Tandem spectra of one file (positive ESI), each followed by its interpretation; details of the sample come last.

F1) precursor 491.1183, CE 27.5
large [above 33% of base peak] at m/z 287.0546 [C15H11O6+].
small [below 8%] at m/z 123.0078,288.0582,119.0493,269.0439,81.0341,69.0342,169.0131,109.0288.
Call: Likely kaempferol-O-acetylhexoside, CC(=O)OCC1OC(Oc2c(-c3ccc(O)cc3)oc3cc(O)cc(O)c3c2=O)C(O)C(O)C1O or a close isomer (C23H22O12, [M+H]+). Class: Flavonoids.
Structure candidates for C23H22O12 [M+H]+, most likely first: 20% kaempferol-O-acetylhexoside, CC(=O)OCC1OC(Oc2c(-c3ccc(O)cc3)oc3cc(O)cc(O)c3c2=O)C(O)C(O)C1O; 80% none of these

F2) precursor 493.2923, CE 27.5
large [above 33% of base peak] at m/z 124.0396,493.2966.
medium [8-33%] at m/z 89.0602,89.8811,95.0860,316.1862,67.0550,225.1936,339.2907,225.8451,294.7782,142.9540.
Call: Fragments with one fitting formula: 124.0396 C6H6NO2+, 95.0860 C7H11+, 89.0602 C4H9O2+.

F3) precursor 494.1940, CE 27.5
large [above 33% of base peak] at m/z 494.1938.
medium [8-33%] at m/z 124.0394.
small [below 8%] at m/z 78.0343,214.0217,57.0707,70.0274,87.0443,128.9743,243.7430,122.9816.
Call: Fragments with one fitting formula: 124.0394 C6H6NO2+, 87.0443 C4H7O2+, 78.0343 C5H4N+.

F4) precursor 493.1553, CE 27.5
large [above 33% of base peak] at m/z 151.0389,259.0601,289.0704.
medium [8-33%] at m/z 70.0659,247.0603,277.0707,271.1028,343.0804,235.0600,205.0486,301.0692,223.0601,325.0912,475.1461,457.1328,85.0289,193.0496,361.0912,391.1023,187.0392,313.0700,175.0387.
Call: Tentative formulas, best first: C21H25N4O10+ (score 0.08, explains 90%). Losses from the precursor: H2O to 475.1461. Fragments with one fitting formula: 85.0289 C4H5O2+.

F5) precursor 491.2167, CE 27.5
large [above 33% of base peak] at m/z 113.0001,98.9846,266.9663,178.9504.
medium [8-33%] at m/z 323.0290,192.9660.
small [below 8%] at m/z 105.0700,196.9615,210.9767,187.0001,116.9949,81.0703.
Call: Tentative formulas, best first: C24H37NaO7P+ (score 0.35, explains 100%).

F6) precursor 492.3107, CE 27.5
large [above 33% of base peak] at m/z 95.0496 [C6H7O+],124.0394 [C6H6NO2+].
medium [8-33%] at m/z 105.0701 [C8H9+],81.0705 [C6H9+],67.0550 [C5H7+],93.0705 [C7H9+].
small [below 8%] at m/z 91.0548 [C7H7+],107.0857 [C8H11+],119.0855 [C9H11+],145.1012 [C11H13+],109.0651 [C7H9O+],95.0858 [C7H11+],133.1011 [C10H13+],131.0856 [C10H11+],79.0548 [C6H7+],106.0292,121.1015,65.0394,147.1168,96.0449,80.0500,109.1015.
Call: Ion formula probably C31H42NO4+.

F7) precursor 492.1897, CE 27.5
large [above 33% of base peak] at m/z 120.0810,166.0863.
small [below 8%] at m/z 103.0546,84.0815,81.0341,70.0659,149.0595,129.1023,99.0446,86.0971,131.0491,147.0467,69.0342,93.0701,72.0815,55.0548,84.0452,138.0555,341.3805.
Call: Tentative formulas, best first: C23H31N3O7P+ (score 0.15, explains 85%); C24H31ClN3O6+ (score 0.11, explains 85%). Fragments with one fitting formula: 120.0810 C8H10N+, 103.0546 C8H7+, 84.0815 C5H10N+.

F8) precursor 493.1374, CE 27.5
large [above 33% of base peak] at m/z 151.0391 [C8H7O3+],181.0529 [C6H13O4S+],69.0343 [C4H5O+].
medium [8-33%] at m/z 163.0424 [C6H11O3S+],133.0318 [C5H9O2S+],169.0496 [C8H9O4+],81.0342 [C5H5O+].
small [below 8%] at m/z 71.0499 [C4H7O+],99.0445 [C5H7O2+],75.0272 [C3H7S+],85.0290 [C4H5O2+],87.0269 [C4H7S+],295.0820 [C14H15O7+],111.0443 [C6H7O2+],313.0921 [C14H17O8+],61.0293 [C2H5O2+],97.0290 [C5H5O2+],115.0218 [C5H7OS+],65.0063,65.0394,70.0659,125.0601.
Call: Ion formula probably C20H29O12S+.

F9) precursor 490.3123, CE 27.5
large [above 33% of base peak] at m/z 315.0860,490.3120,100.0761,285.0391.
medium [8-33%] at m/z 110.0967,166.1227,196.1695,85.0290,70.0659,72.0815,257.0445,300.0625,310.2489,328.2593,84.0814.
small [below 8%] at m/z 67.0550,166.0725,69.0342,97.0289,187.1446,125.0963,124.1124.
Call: Losses from the precursor: C6H12O6 to 310.2489. Fragments with one fitting formula: 166.1227 C10H16NO+, 166.0725 C6H8N5O+, 125.0963 C8H13O+, 124.1124 C8H14N+, 110.0967 C7H12N+, 100.0761 C5H10NO+, 97.0289 C5H5O2+, 85.0290 C4H5O2+, 84.0814 C5H10N+.

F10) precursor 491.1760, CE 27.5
large [above 33% of base peak] at m/z 287.0544,177.0546 [C10H9O3+],145.0284 [C9H5O2+].
medium [8-33%] at m/z 117.0337 [C8H5O+],137.0234 [C7H5O3+].
small [below 8%] at m/z 209.1168 [C12H17O3+],149.0598 [C9H9O2+],288.0583,89.0390 [C7H5+],242.0811,131.0856,269.0630,86.0969,243.0841,69.0341,70.0658,213.0554,339.1084,81.0339,70.0019,72.0815,79.0549.
Call: Ion C21H31O13+, likely [M+H]+ of C21H30O13; structure open.
Structure candidates for C21H30O13 [M+H]+, most likely first: 14% COc1cc(C=CC(=O)OCC2OC(OCC(O)C(O)C(O)CO)C(O)C(O)C2O)ccc1O (in silico); 86% none of these

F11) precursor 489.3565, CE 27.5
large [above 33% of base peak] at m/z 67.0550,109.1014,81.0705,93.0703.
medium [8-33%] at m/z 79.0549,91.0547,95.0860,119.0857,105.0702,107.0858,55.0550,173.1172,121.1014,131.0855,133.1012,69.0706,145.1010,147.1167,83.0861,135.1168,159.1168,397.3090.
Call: Fragments with one fitting formula: 173.1172 C9H17O3+, 159.1168 C12H15+, 147.1167 C11H15+, 145.1010 C11H13+, 135.1168 C10H15+, 133.1012 C10H13+, 131.0855 C10H11+, 121.1014 C9H13+, 119.0857 C9H11+, 109.1014 C8H13+, 107.0858 C8H11+, 105.0702 C8H9+, 95.0860 C7H11+, 93.0703 C7H9+, 91.0547 C7H7+, 83.0861 C6H11+, 81.0705 C6H9+, 79.0549 C6H7+.

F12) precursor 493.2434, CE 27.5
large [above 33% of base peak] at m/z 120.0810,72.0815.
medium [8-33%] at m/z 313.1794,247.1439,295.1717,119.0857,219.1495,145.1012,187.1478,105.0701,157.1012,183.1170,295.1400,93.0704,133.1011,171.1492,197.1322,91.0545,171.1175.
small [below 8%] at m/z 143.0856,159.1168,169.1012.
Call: Losses from the precursor: C6H12O6 to 313.1794. Fragments with one fitting formula: 171.1492 C9H19N2O+, 171.1175 C13H15+, 169.1012 C13H13+, 159.1168 C12H15+, 157.1012 C12H13+, 145.1012 C11H13+, 143.0856 C11H11+, 133.1011 C10H13+, 120.0810 C8H10N+, 119.0857 C9H11+, 105.0701 C8H9+, 93.0704 C7H9+, 91.0545 C7H7+.

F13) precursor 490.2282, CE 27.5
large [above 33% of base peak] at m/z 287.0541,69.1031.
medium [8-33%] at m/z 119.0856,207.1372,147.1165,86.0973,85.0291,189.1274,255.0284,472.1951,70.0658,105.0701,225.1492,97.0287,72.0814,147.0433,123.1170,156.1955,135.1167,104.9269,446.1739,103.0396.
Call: Fragments with one fitting formula: 147.1165 C11H15+, 135.1167 C10H15+, 123.1170 C9H15+, 119.0856 C9H11+, 105.0701 C8H9+, 103.0396 C4H7O3+, 97.0287 C5H5O2+, 85.0291 C4H5O2+, 72.0814 C4H10N+, 70.0658 C4H8N+.

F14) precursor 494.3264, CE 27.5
large [above 33% of base peak] at m/z 124.0395 [C6H6NO2+].
medium [8-33%] at m/z 105.0702 [C8H9+].
small [below 8%] at m/z 81.0705 [C6H9+],96.0449 [C5H6NO+],93.0706 [C7H9+],80.0503 [C5H6N+],107.0859,119.0856,147.1165,95.0859,91.0546,121.1011,159.1167,161.1327,79.0548,67.0549,125.0428,145.1013,133.1012,89.0602,109.1013,123.1168.
Call: Ion formula probably C31H44NO4+.

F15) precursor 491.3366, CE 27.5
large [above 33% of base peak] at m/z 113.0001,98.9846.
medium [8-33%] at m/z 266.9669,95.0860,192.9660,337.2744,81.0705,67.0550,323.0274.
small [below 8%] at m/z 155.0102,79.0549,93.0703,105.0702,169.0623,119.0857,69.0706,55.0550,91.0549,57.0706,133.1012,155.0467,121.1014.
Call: Fragments with one fitting formula: 119.0857 C9H11+, 105.0702 C8H9+, 95.0860 C7H11+, 93.0703 C7H9+, 81.0705 C6H9+, 79.0549 C6H7+.

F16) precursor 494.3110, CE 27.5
large [above 33% of base peak] at m/z 494.3104 [precursor],124.0395 [C6H6NO2+],105.0703 [C8H9+].
medium [8-33%] at m/z 315.1951 [C20H27O3+],93.0703 [C7H9+],119.0857 [C9H11+].
small [below 8%] at m/z 139.0156,107.0860 [C8H11+],79.0548 [C6H7+],95.0859 [C7H11+],81.0704 [C6H9+],91.0547 [C7H7+],131.0857 [C10H11+],184.0734 [C9H12O4+•],145.1008 [C11H13+],67.0550 [C5H7+],159.1170 [C12H15+],83.0499 [C5H7O+],147.1169 [C11H15+],193.0493 [C10H9O4+],121.1017 [C9H13+],133.1013 [C10H13+].
Call: Ion formula probably C27H44NO7+.

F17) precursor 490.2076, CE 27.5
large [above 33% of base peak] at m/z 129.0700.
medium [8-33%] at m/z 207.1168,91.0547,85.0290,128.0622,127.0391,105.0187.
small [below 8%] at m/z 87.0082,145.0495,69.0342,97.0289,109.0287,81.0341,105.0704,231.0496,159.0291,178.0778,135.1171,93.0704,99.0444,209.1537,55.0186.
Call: Tentative formulas, best first: C25H32NO9+ (score 0.83, explains 96%). Assuming C25H32NO9+: fragment formulas: 207.1168 C16H15+, 145.0495 C6H9O4+, 129.0700 C10H9+, 127.0391 C6H7O3+, 109.0287 C6H5O2+, 105.0187 C3H5O4+, 97.0289 C5H5O2+, 91.0547 C7H7+, 87.0082 C3H3O3+, 85.0290 C4H5O2+, 81.0341 C5H5O+, 69.0342 C4H5O+.

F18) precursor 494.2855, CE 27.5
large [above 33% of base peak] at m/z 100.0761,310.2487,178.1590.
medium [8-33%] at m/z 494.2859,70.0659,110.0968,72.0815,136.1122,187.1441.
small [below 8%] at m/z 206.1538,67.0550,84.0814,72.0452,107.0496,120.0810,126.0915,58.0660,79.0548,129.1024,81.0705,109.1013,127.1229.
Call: Tentative formulas, best first: C25H40N3O7+ (score 0.30, explains 78%). Fragments with one fitting formula: 136.1122 C9H14N+, 120.0810 C8H10N+, 110.0968 C7H12N+, 107.0496 C7H7O+, 100.0761 C5H10NO+, 84.0814 C5H10N+.

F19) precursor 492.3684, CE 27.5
large [above 33% of base peak] at m/z 95.0496 [C6H7O+],124.0396 [C6H6NO2+],81.0706 [C6H9+].
medium [8-33%] at m/z 105.0704 [C8H9+],95.0858 [C7H11+],119.0857 [C9H11+],107.0863 [C8H11+],93.0704 [C7H9+],91.0553 [C7H7+],121.1013 [C9H13+],135.1171 [C10H15+],147.1163 [C11H15+],254.7196,109.1014 [C8H13+],405.8877,181.9597,213.1648 [C16H21+],141.9975,269.1589.
Call: Tentatively Lipstatin, CCCCCC=CCC=CCC(CC1OC(=O)C1CCCCCC)OC(=O)C(CC(C)C)NC=O or a related isomer (C29H49NO5, [M+H]+).
Structure candidates for C29H49NO5 [M+H]+, most likely first: 64% Lipstatin, CCCCCC=CCC=CCC(CC1OC(=O)C1CCCCCC)OC(=O)C(CC(C)C)NC=O; 4% CC(C)C(NC1CCC2(C)C(C1)CC(O)C1C2CCC2(C)C(C(C)CCC(=O)O)CCC12)C(=O)O; 4% CCCCCC=CCC=CCC(CC1OC(=O)C1CCCCCC)OC(=O)C(NC=O)C(C)CC; 28% none of these

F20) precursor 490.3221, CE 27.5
large [above 33% of base peak] at m/z 59.0500 [C3H7O+],103.0758 [C5H11O2+],89.0603 [C4H9O2+],133.0860 [C6H13O3+],147.1015 [C7H15O3+].
medium [8-33%] at m/z 177.1120 [C8H17O4+],87.0447 [C4H7O2+],473.2951 [C21H45O11+].
small [below 8%] at m/z 73.0656,287.0540,117.0915,191.1281,131.0708,221.1387,490.3239 [precursor],175.0961,70.0659,107.0708,86.0973,429.2695,127.0390,147.0436.
Call: [M+NH4]+ of C21H44O11, probably COCCOCCOCCOCCOCCOCCOCCOCCOCCOCCO. Class: Organooxygen compounds.
Structure candidates for C21H44O11 [M+NH4]+, most likely first: 73% COCCOCCOCCOCCOCCOCCOCCOCCOCCOCCO; 27% none of these

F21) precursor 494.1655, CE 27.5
large [above 33% of base peak] at m/z 96.0449 [C5H6NO+].
medium [8-33%] at m/z 246.1124 [C14H16NO3+],136.0756 [C8H10NO+],494.1651 [precursor],85.0290 [C4H5O2+],109.0287 [C6H5O2+],127.0390 [C6H7O3+],69.0343 [C4H5O+],81.0341 [C5H5O+].
small [below 8%] at m/z 100.0762 [C5H10NO+],97.0288 [C5H5O2+],87.0082 [C3H3O3+],151.0754 [C9H11O2+],310.2491,100.1124,159.0286,145.0493,78.0344,99.0446,105.0185,408.1646,55.0550.
Call: Ion formula probably C23H28NO11+.

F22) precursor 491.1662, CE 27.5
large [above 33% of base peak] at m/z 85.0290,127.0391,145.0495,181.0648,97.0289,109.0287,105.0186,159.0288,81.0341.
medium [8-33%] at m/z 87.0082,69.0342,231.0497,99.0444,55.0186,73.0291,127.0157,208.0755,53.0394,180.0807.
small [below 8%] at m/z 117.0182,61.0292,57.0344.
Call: Tentative formulas, best first: C23H27N2O10+ (score 0.59, explains 83%). Assuming C23H27N2O10+: peaks explained: 231.0497 C9H11O7+, 208.0755 C14H10NO+, 181.0648 C13H9O+, 180.0807 C13H10N+, 159.0288 C6H7O5+, 145.0495 C6H9O4+, 127.0391 C6H7O3+, 117.0182 C4H5O4+, 109.0287 C6H5O2+, 105.0186 C3H5O4+, 99.0444 C5H7O2+, 97.0289 C5H5O2+, 87.0082 C3H3O3+, 85.0290 C4H5O2+, 81.0341 C5H5O+, 73.0291 C3H5O2+, 69.0342 C4H5O+, 61.0292 C2H5O2+, 57.0344 C3H5O+, 55.0186 C3H3O+, 53.0394 C4H5+.

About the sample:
Organism listed for the study: Scutellaria barbata
Mass spectrometer: Q Exactive
Data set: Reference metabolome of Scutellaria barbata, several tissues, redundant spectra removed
